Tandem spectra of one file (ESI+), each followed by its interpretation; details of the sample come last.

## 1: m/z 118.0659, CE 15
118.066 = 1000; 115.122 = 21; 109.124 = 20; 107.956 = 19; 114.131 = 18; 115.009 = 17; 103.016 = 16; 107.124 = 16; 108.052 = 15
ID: Best ion formula, uncertain: C8H8N+. A better scan would help confirm this. Elutes at 2.3 min.

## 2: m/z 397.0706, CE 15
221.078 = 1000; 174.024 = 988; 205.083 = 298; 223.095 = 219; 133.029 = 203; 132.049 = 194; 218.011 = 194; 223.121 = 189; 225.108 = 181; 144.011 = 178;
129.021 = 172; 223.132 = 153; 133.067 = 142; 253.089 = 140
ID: Tentative formulas, best first: C16H17N2O8S+ 0.23. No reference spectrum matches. Elutes at 2.4 min.

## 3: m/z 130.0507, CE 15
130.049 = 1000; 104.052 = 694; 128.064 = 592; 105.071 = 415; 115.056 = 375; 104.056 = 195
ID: Best ion formula, uncertain: C5H8NO3+. A better scan would help confirm this. Elutes at 2.3 min.

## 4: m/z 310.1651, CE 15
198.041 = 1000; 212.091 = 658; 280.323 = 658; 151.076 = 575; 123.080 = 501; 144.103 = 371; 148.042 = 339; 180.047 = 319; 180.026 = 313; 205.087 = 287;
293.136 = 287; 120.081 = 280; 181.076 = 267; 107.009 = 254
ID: The ion is C16H24NO5+. A better scan would help confirm this. Much of the strong signal is not assigned to this ion. Elutes at 2.2 min.

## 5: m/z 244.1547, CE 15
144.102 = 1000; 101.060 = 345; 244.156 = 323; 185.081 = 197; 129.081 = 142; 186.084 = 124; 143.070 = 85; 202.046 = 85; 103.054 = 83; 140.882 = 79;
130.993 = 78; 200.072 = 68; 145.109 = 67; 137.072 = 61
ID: Best ion formula, uncertain: C12H22NO4+. (p = 0.61). Elutes at 2.1 min.
Assigned peaks: m/z 244.156 precursor; m/z 185.081 C9H13O4+ (loss of C3H9N); m/z 144.102 C7H14NO2+; m/z 143.070 C7H11O3+; m/z 103.054 C8H7+; m/z 101.060 C5H9O2+

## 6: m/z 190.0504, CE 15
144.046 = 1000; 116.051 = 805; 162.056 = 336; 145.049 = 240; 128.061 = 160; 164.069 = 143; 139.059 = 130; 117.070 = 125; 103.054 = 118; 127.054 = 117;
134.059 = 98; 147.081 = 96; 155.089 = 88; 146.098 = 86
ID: Ion C10H8NO3+, likely [M+H]+ of C10H7NO3; structure open. Elutes at 2.1 min.

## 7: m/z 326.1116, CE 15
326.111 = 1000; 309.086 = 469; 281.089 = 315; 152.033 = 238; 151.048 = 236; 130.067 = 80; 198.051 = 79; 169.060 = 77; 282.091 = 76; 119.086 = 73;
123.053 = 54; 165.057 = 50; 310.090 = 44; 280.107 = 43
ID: [M+Na]+ of C15H17N3O4; best candidate, uncertain: indol-3-ylacetylglutamine, NC(=O)CCC(NC(=O)Cc1c[nH]c2ccccc12)C(=O)O. Class: Carboxylic acids and derivatives. (p = 0.69). Elutes at 2.4 min.
Possible structures for C15H17N3O4 [M+Na]+ (probability): 0.69 indol-3-ylacetylglutamine, NC(=O)CCC(NC(=O)Cc1c[nH]c2ccccc12)C(=O)O; 0.04 NC(=O)CCC(NC(=O)Cc1cc2ccccc2[nH]1)C(=O)O; 0.27 not listed
Assigned peaks: m/z 326.111 precursor; m/z 309.086 C15H14N2NaO4+ (loss of NH3); m/z 281.089 C14H14N2NaO3+ (loss of CH3NO); m/z 280.107 C14H15N3NaO2+ (loss of CH2O2); m/z 169.060 C7H9N2O3+; m/z 152.033 C5H7NNaO3+; m/z 151.048 C5H8N2NaO2+; m/z 123.053 C4H8N2NaO+; m/z 119.086 C9H11+

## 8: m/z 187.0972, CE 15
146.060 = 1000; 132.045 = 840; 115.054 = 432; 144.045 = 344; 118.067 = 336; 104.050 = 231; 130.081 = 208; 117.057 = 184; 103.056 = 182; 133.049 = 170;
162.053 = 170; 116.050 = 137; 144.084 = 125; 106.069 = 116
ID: Best ion formula, uncertain: C9H15O4+. May be an in-source fragment. Much of the strong signal is not assigned to this ion. Elutes at 2.2 min.

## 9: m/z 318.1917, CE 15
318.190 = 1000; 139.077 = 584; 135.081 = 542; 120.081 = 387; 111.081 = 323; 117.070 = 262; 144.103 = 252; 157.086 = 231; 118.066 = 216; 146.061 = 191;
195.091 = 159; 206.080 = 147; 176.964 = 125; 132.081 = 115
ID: Likely the lipid CAR 8:1;O2 (C15H27NO6, [M+H]+). A better scan would help confirm this. (p = 0.73). Elutes at 2.2 min.
Assigned peaks: m/z 318.190 precursor; m/z 157.086 C8H13O3+; m/z 146.061 C9H8NO+; m/z 144.103 C7H14NO2+; m/z 139.077 C8H11O2+; m/z 135.081 C9H11O+; m/z 132.081 C9H10N+; m/z 120.081 C8H10N+; m/z 118.066 C8H8N+; m/z 117.070 C9H9+; m/z 111.081 C7H11O+

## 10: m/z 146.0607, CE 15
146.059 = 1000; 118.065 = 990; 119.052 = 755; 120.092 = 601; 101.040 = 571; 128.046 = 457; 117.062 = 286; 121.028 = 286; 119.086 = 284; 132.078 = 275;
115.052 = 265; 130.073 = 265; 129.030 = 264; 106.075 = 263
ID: The ion is C9H8NO+. Elutes at 2.0 min.

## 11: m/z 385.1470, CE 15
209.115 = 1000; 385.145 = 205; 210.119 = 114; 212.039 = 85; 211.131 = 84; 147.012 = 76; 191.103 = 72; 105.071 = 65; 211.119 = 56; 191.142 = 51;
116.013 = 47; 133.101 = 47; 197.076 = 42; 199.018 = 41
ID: Best ion formula, uncertain: C16H26NaO9+. A better scan would help confirm this. (p = 0.80). Elutes at 2.3 min.
Assigned peaks: m/z 385.145 precursor; m/z 211.131 C10H20NaO3+; m/z 209.115 C10H18NaO3+; m/z 191.103 C10H16NaO2+; m/z 133.101 C10H13+; m/z 105.071 C8H9+

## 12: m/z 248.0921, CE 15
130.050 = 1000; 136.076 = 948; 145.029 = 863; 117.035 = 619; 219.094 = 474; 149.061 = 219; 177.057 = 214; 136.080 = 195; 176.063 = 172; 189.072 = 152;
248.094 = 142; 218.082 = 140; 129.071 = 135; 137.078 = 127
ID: Best ion formula, uncertain: C13H14NO4+. (p = 0.69). Elutes at 2.3 min.
Assigned peaks: m/z 248.094 precursor; m/z 218.082 C12H12NO3+ (loss of CH2O); m/z 145.029 C9H5O2+; m/z 136.076 C8H10NO+; m/z 130.050 C5H8NO3+; m/z 129.071 C10H9+; m/z 117.035 C8H5O+

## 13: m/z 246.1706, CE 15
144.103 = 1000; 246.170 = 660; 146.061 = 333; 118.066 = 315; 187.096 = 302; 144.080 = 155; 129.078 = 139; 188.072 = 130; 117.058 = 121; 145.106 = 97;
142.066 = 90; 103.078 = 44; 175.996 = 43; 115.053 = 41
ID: Best ion formula, uncertain: C12H24NO4+. A better scan would help confirm this. (p = 0.79). Elutes at 2.1 min.
Assigned peaks: m/z 246.170 precursor; m/z 187.096 C9H15O4+ (loss of C3H9N); m/z 144.103 C7H14NO2+; m/z 144.080 C10H10N+; m/z 118.066 C8H8N+; m/z 115.053 C9H7+

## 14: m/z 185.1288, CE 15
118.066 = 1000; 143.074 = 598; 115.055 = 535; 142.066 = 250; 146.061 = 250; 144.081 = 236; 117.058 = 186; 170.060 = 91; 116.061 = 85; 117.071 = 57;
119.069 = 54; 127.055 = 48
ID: Best ion formula, uncertain: C9H17N2O2+. Much of the strong signal is not assigned to this ion. Elutes at 2.0 min.

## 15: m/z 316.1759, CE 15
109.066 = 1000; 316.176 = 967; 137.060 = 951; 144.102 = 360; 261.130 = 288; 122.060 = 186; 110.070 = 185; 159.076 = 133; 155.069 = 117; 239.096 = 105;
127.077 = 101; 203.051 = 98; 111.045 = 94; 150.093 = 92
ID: A weak lead: CAR 8:2;O2, C15H25NO6, [M+H]+. (p = 0.55). Elutes at 2.0 min.
Assigned peaks: m/z 316.176 precursor; m/z 155.069 C8H11O3+; m/z 150.093 C9H12NO+; m/z 144.102 C7H14NO2+; m/z 137.060 C8H9O2+; m/z 127.077 C7H11O2+; m/z 122.060 C7H8NO+; m/z 111.045 C6H7O2+; m/z 109.066 C7H9O+

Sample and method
Instrument: Waters SYNAPT G2-S
